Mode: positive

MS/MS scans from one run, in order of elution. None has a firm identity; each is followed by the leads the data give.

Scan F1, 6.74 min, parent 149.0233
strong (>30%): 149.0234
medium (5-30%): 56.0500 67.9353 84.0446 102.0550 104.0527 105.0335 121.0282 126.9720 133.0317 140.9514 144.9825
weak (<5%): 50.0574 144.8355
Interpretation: Ion formula probably C8H5O3+. A better scan would help confirm this.

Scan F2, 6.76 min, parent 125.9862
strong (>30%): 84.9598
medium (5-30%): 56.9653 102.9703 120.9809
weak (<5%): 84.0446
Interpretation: Likely calcium adduct ion: CaC3H4NO2+.

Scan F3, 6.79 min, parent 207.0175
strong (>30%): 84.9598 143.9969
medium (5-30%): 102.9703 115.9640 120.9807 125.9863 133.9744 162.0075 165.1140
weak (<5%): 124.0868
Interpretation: Likely inorganic or metal-containing ion.
